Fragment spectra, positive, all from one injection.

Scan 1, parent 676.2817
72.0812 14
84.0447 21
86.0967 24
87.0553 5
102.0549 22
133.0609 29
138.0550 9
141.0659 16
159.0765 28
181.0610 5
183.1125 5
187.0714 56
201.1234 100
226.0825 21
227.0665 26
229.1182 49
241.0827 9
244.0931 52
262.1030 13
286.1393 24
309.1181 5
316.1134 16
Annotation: Small ions: 102.0549 C4H8NO2+, 86.0967 C5H12N+, 84.0447 C4H6NO+, 72.0812 C4H10N+. RT 0.7 min.

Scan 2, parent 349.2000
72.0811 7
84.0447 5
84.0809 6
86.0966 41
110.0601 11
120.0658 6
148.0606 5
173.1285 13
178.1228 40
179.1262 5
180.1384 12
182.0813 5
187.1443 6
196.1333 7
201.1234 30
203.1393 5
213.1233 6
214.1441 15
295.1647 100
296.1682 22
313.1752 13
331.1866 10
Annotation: Small ions: 120.0658 C4H10NO3+, 86.0966 C5H12N+, 84.0809 C5H10N+, 84.0447 C4H6NO+, 72.0811 C4H10N+. RT 0.6 min.

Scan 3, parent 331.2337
70.0655 12 C4H8N+
72.0811 22 C4H10N+
84.0810 58 C5H10N+
86.0966 11 C5H12N+
101.1075 5 C5H13N2+
116.0707 6 C5H10NO2+
129.1023 100 C6H13N2O+
130.0500 5 C5H8NO3+
130.1060 6
132.1020 9 C6H14NO2+
147.0766 9 C5H11N2O3+
149.0599 27 C9H9O2+
155.1180 5 C8H15N2O+
157.1337 4
169.1338 5 C9H17N2O+
171.1493 14 C9H19N2O+
183.0881 9
183.1129 4 C9H15N2O2+
199.1442 6 C10H19N2O2+
200.1395 15 C9H18N3O2+
218.1503 5 C9H20N3O3+
331.2339 29 C15H31N4O4+ (precursor)
Annotation: Tentatively Lys-Ala-Leu, CC(C)CC(NC(=O)C(C)NC(=O)C(N)CCCCN)C(=O)O or a related isomer (C15H30N4O4, [M+H]+). Estimated probability 0.52. RT 0.4 min.
Structure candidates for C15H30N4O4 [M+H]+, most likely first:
  Lys-Ala-Ile, CCC(C)C(NC(=O)C(C)NC(=O)C(N)CCCCN)C(=O)O: 0.30
  Lys-Ala-Leu, CC(C)CC(NC(=O)C(C)NC(=O)C(N)CCCCN)C(=O)O: 0.12
  Lys-Ile-Ala, CCC(C)C(NC(=O)C(N)CCCCN)C(=O)NC(C)C(=O)O: 0.05
  not listed: 0.53

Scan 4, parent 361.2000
70.0655 14 C4H8N+
72.0811 20 C4H10N+
84.0445 12 C4H6NO+
84.0810 11 C5H10N+
86.0966 88 C5H12N+
88.0394 12 C3H6NO2+
102.0550 16 C4H8NO2+
116.0707 23 C5H10NO2+
120.0657 12 C4H10NO3+
163.0753 18 C10H11O2+
164.1072 54 C10H14NO+
182.1173 9 C10H16NO2+
185.1648 10 C10H21N2O+
187.1078 9 C8H15N2O3+
197.1288 10 C10H17N2O2+
200.1281 67 C10H18NO3+
215.1394 28 C10H19N2O3+
307.1648 100
308.1685 21
325.1760 57 C17H21N6O+ (loss of 2 H2O)
326.1767 15
343.1875 22 C17H23N6O2+ (loss of H2O)
Annotation: Best ion formula, uncertain: C17H25N6O3+. The call may need more than this one scan. Estimated probability 0.58. RT 0.6 min.
Structure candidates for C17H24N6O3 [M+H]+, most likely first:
  tryptophylarginine, NC(N)=NCCCC(NC(=O)C(N)Cc1c[nH]c2ccccc12)C(=O)O: 0.30
  N=C(N)NCCCC(N)C(=O)NC(Cc1c[nH]c2ccccc12)C(=O)O: 0.05
  not listed: 0.65

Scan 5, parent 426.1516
84.0446 34 C4H6NO+
84.0810 9 C5H10N+
86.0966 7 C5H12N+
88.0395 24 C3H6NO2+
98.0236 7 C4H4NO2+
102.0551 33 C4H8NO2+
110.0714 16 C5H8N3+
129.1023 11 C6H13N2O+
136.0758 45 C8H10NO+
154.0497 7 C7H8NO3+
157.0610 11 C6H9N2O3+
165.0549 22 C9H9O3+
172.0608 10 C7H10NO4+
181.0609 53 C8H9N2O3+
182.0812 49 C9H12NO3+
185.0559 8 C7H9N2O4+
199.0715 22 C8H11N2O4+
217.0822 100 C8H13N2O5+
218.0860 10
245.0767 51 C9H13N2O6+
246.0797 6
381.1745 9
Annotation: Tentatively Asp-Glu-Tyr, NC(CC(=O)O)C(=O)NC(CCC(=O)O)C(=O)NC(Cc1ccc(O)cc1)C(=O)O or a related isomer (C18H23N3O9, [M+H]+). Likely class: Polypeptides. Estimated probability 0.54. RT 0.6 min.
Structure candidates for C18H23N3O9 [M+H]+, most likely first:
  Asp-Glu-Tyr, NC(CC(=O)O)C(=O)NC(CCC(=O)O)C(=O)NC(Cc1ccc(O)cc1)C(=O)O: 0.54
  not listed: 0.46

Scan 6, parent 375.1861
70.0655 8 C4H8N+
72.0811 8 C4H10N+
84.0446 19 C4H6NO+
84.0810 19 C5H10N+
86.0966 47 C5H12N+
88.0394 7 C3H6NO2+
101.0710 8 C4H9N2O+
102.0551 6 C4H8NO2+
116.0707 17 C5H10NO2+
128.0456 17 C4H6N3O2+
129.1023 33 C6H13N2O+
130.0500 61 C5H8NO3+
138.0550 6 C7H8NO2+
147.0765 100 C5H11N2O3+
183.1132 7 C9H15N2O2+
201.1235 47 C9H17N2O3+
209.0922 6 C10H13N2O3+
215.1391 5 C10H19N2O3+
226.1187 9 C10H16N3O3+
229.1185 7 C10H17N2O4+
243.0726 8 C8H11N4O5+
339.1556 12
Annotation: Tentatively Asp-Ile-Gln, CCC(C)C(NC(=O)C(N)CC(=O)O)C(=O)NC(CCC(N)=O)C(=O)O or a related isomer (C15H26N4O7, [M+H]+). Likely class: Polypeptides. Estimated probability 0.51. RT 0.5 min.
Structure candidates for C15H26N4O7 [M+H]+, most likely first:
  Asp-Ile-Gln, CCC(C)C(NC(=O)C(N)CC(=O)O)C(=O)NC(CCC(N)=O)C(=O)O: 0.37
  not listed: 0.63

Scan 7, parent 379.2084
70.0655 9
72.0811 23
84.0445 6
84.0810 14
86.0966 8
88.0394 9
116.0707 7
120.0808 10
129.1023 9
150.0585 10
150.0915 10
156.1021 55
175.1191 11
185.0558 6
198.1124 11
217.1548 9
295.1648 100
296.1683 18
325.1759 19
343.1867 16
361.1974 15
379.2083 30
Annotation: Candidate ion formulas, none certain: C17H35N2O3S2+ (score 0.55, explains 96%); C16H31N2O8+ (score 0.29, explains 86%). If right, neutral C17H34N2O3S2, [M+H]+. Under C17H35N2O3S2+: fragment formulas: 361.1974 C17H33N2O2S2+, 343.1867 C17H31N2OS2+, 325.1759 C17H29N2S2+, 217.1548 C10H21N2O3+, 198.1124 C10H16NO3+, 156.1021 C8H14NO2+, 150.0915 C9H12NO+, 150.0585 C5H12NO2S+, 129.1023 C6H13N2O+, 120.0808 C8H10N+, 116.0707 C5H10NO2+, 88.0394 C3H6NO2+, 86.0966 C5H12N+, 84.0810 C5H10N+, 84.0445 C4H6NO+, 72.0811 C4H10N+, 70.0655 C4H8N+. Neutral losses: H2O to 361.1974, 2 H2O to 343.1867, 3 H2O to 325.1759. RT 0.5 min.

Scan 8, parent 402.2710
70.0655 36 C4H8N+
72.0810 6 C4H10N+
74.0603 4 C3H8NO+
84.0446 4
84.0809 19 C5H10N+
86.0966 24 C5H12N+
116.0705 5 C5H10NO2+
129.1023 100 C6H13N2O+
130.1058 6
138.0549 4 C7H8NO2+
144.0655 4
175.1189 4
183.1131 4 C9H15N2O2+
200.1395 33 C9H18N3O2+
203.1389 11 C9H19N2O3+
213.1237 4
231.1341 26 C10H19N2O4+
270.1813 6 C13H24N3O3+
295.2119 7 C15H27N4O2+
313.2235 7 C15H29N4O3+ (loss of C3H7NO2)
385.2460 4 C18H33N4O5+ (loss of NH3)
402.2718 13 C18H36N5O5+ (precursor)
Annotation: Likely formula C18H35N5O5 ([M+H]+, ion C18H36N5O5+). Estimated probability 0.80. RT 0.7 min.

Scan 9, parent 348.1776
70.0655 11 C4H8N+
72.0811 25 C4H10N+
74.0604 16 C3H8NO+
84.0446 16 C4H6NO+
84.0809 12 C5H10N+
86.0966 93 C5H12N+
101.0710 11 C4H9N2O+
102.0551 12 C4H8NO2+
120.0658 17 C4H10NO3+
120.0807 11 C8H10N+
144.0659 11 C6H10NO3+
173.1287 39 C8H17N2O2+
178.1229 27 C11H16NO+
183.1131 14 C9H15N2O2+
187.1442 60 C9H19N2O2+
201.1235 65 C9H17N2O3+
203.1025 11 C8H15N2O4+
214.1440 12 C11H20NO3+
215.1390 13 C10H19N2O3+
229.1183 12 C10H17N2O4+
295.1648 100
313.1763 11
Annotation: Likely formula C14H25N3O7 ([M+H]+, ion C14H26N3O7+). Likely class: Polypeptides. Estimated probability 0.94. RT 0.5 min.

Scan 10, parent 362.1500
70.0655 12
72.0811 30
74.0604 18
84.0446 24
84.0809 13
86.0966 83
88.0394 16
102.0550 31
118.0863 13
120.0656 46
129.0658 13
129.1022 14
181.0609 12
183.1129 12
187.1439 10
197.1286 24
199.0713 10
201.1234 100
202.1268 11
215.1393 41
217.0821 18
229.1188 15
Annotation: Small ions: 129.0658 C5H9N2O2+, 120.0656 C4H10NO3+, 118.0863 C5H12NO2+, 102.0550 C4H8NO2+, 88.0394 C3H6NO2+, 86.0966 C5H12N+, 84.0809 C5H10N+, 84.0446 C4H6NO+, 74.0604 C3H8NO+, 72.0811 C4H10N+, 70.0655 C4H8N+. RT 0.5 min.

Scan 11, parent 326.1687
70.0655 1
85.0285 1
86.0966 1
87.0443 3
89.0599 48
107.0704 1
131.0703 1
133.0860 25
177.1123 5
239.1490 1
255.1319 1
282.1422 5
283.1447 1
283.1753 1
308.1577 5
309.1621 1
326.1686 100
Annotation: Candidate ion formulas, none certain: C15H24N3O5+ (score 0.23, explains 72%). Neutral losses: H2O to 308.1577. Small ions: 89.0599 C4H9O2+, 87.0443 C4H7O2+. RT 0.7 min.

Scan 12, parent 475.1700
70.0656 20 C4H8N+
72.0813 11 C4H10N+
74.0604 27 C3H8NO+
84.0446 53 C4H6NO+
86.0967 24 C5H12N+
88.0395 88 C3H6NO2+
102.0551 73 C4H8NO2+
110.0713 17 C5H8N3+
129.1021 11 C6H13N2O+
130.0500 40 C5H8NO3+
132.1018 10 C6H14NO2+
140.0708 24 C7H10NO2+
148.0606 100 C5H10NO4+
167.0817 17 C8H11N2O2+
185.0559 40 C7H9N2O4+
185.0920 17 C8H13N2O3+
195.0765 75 C9H11N2O3+
213.0871 13 C9H13N2O4+
217.0830 11 C8H13N2O5+
245.0769 49 C9H13N2O6+
263.0874 47 C9H15N2O7+
310.1032 11 C13H16N3O6+
Annotation: Best ion formula, uncertain: C18H27N4O11+. This scan alone may not settle the call. Estimated probability 0.83. RT 0.5 min.

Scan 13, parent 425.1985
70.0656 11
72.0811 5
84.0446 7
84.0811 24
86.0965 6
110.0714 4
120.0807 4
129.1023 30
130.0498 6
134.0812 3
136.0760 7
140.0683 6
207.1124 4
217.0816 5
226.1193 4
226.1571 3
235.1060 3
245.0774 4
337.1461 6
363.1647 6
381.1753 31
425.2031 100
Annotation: Small ions: 134.0812 C5H12NO3+, 130.0498 C5H8NO3+, 120.0807 C8H10N+, 86.0965 C5H12N+, 84.0811 C5H10N+, 84.0446 C4H6NO+, 72.0811 C4H10N+, 70.0656 C4H8N+. RT 0.7 min.

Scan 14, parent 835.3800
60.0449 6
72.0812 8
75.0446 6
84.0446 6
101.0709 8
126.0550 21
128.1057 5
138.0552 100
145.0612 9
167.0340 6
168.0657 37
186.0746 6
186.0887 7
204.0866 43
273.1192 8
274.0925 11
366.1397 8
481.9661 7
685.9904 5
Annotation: Small ions: 101.0709 C4H9N2O+, 84.0446 C4H6NO+, 75.0446 C3H7O2+, 72.0812 C4H10N+, 60.0449 C2H6NO+. RT 0.7 min.

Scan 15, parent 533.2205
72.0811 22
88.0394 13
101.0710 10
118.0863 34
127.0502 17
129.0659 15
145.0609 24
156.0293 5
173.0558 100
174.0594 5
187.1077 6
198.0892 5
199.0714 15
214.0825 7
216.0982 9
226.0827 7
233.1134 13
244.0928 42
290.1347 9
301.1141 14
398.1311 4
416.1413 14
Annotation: Small ions: 118.0863 C5H12NO2+, 101.0710 C4H9N2O+, 88.0394 C3H6NO2+, 72.0811 C4H10N+. RT 0.6 min.

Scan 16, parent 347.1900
60.0449 71 C2H6NO+
72.0811 31 C4H10N+
74.0604 19 C3H8NO+
84.0447 12 C4H6NO+
86.0966 72 C5H12N+
88.0394 10 C3H6NO2+
105.0660 100 C3H9N2O2+
129.0659 10 C5H9N2O2+
132.1019 12 C6H14NO2+
171.0767 12 C7H11N2O3+
173.1287 17 C8H17N2O2+
181.0612 30 C8H9N2O3+
185.1649 23 C10H21N2O+
187.1075 11 C8H15N2O3+
188.1029 24 C7H14N3O3+
197.1286 10 C10H17N2O2+
199.0718 13 C8H11N2O4+
201.1235 59 C9H17N2O3+
216.0982 91 C8H14N3O4+
229.1184 12 C10H17N2O4+
243.1331 14 C11H19N2O4+
330.1650 15 C14H24N3O6+ (loss of NH3)
Annotation: Tentatively Ser-Gln-Ile, CCC(C)C(NC(=O)C(CCC(N)=O)NC(=O)C(N)CO)C(=O)O or a related isomer (C14H26N4O6, [M+H]+). Estimated probability 0.51. RT 0.7 min.
Structure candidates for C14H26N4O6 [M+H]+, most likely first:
  Ser-Gln-Ile, CCC(C)C(NC(=O)C(CCC(N)=O)NC(=O)C(N)CO)C(=O)O: 0.12
  Gln-Ser-Ile, CCC(C)C(NC(=O)C(CO)NC(=O)C(N)CCC(N)=O)C(=O)O: 0.05
  Ser-Gln-Leu, CC(C)CC(NC(=O)C(CCC(N)=O)NC(=O)C(N)CO)C(=O)O: 0.04
  Gln-Ser-Leu, CC(C)CC(NC(=O)C(CO)NC(=O)C(N)CCC(N)=O)C(=O)O: 0.03
  not listed: 0.76

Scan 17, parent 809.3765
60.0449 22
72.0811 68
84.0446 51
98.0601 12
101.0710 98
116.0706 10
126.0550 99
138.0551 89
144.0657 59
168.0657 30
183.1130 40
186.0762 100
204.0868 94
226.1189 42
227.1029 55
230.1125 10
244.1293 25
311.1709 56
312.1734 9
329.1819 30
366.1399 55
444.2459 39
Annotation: Small ions: 144.0657 C6H10NO3+, 116.0706 C5H10NO2+, 101.0710 C4H9N2O+, 84.0446 C4H6NO+, 72.0811 C4H10N+, 60.0449 C2H6NO+. RT 0.5 min.

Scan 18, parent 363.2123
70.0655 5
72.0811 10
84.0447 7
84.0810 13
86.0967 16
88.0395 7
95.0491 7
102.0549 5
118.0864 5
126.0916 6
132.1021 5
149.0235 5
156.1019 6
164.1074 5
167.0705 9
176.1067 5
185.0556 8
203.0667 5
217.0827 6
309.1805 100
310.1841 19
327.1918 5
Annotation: Candidate ion formulas, none certain: C16H31N2O7+ (score 0.87, explains 100%). If right, neutral C16H30N2O7, [M+H]+. Under C16H31N2O7+: fragment formulas: 327.1918 C16H27N2O5+, 309.1805 C16H25N2O4+, 217.0827 C8H13N2O5+, 203.0667 C7H11N2O5+, 185.0556 C7H9N2O4+, 176.1067 C11H14NO+, 167.0705 C9H11O3+, 164.1074 C10H14NO+, 156.1019 C8H14NO2+, 149.0235 C8H5O3+, 132.1021 C6H14NO2+, 126.0916 C7H12NO+, 118.0864 C5H12NO2+, 102.0549 C4H8NO2+, 95.0491 C6H7O+, 88.0395 C3H6NO2+, 86.0967 C5H12N+, 84.0810 C5H10N+, 84.0447 C4H6NO+, 72.0811 C4H10N+, 70.0655 C4H8N+. Neutral losses: 3 H2O to 309.1805. RT 0.7 min.

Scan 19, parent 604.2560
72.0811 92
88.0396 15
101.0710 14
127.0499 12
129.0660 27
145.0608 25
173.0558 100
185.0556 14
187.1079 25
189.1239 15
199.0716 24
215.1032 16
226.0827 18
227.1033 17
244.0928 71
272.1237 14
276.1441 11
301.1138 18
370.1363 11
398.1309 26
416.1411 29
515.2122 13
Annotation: Small ions: 127.0499 C5H7N2O2+, 101.0710 C4H9N2O+, 88.0396 C3H6NO2+, 72.0811 C4H10N+. RT 0.6 min.

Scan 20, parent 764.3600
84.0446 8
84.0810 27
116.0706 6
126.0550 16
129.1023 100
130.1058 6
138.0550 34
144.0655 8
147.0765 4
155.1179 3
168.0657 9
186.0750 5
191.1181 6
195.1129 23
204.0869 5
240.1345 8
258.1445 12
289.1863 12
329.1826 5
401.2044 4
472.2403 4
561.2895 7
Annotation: Small ions: 144.0655 C6H10NO3+, 116.0706 C5H10NO2+, 84.0810 C5H10N+, 84.0446 C4H6NO+. RT 0.5 min.

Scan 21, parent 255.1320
60.0449 14 C2H6NO+
70.0655 19 C4H8N+
84.0447 21 C4H6NO+
84.0810 16 C5H10N+
84.9599 9
86.0966 18 C5H12N+
87.0442 80 C4H7O2+
89.0598 100 C4H9O2+
105.0700 9 C8H9+
105.9782 35
131.0703 13 C6H11O3+
133.0860 57 C6H13O3+
136.0759 11 C8H10NO+
173.1294 12 C8H17N2O2+ (loss of C4H2O2)
174.0220 88
175.0244 8
203.9783 14
213.9227 9
215.0588 10
219.1225 9
237.9664 23
239.1490 70
Annotation: Best ion formula, uncertain: C12H19N2O4+. The call may need more than this one scan. Estimated probability 0.81. RT 0.8 min.

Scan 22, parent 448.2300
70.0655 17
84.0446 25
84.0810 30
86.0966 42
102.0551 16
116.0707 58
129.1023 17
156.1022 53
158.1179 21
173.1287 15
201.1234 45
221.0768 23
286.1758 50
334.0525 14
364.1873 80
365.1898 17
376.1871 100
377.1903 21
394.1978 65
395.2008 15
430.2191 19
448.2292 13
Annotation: Candidate ion formulas, none certain: C19H34N3O9+ (score 0.36, explains 100%). Neutral losses: H2O to 430.2191, 3 H2O to 394.1978, C6H10O5 to 286.1758. Small ions: 116.0707 C5H10NO2+, 102.0551 C4H8NO2+, 86.0966 C5H12N+, 84.0810 C5H10N+, 84.0446 C4H6NO+, 70.0655 C4H8N+. RT 0.6 min.

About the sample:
Source: Homo sapiens
Acquired on: Q Exactive
Extract: ethanol-water (9:1)
Time: day 8
Material: feces
Method: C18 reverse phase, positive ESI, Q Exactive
Keywords: SEED, untargeted metabolomics, fecal
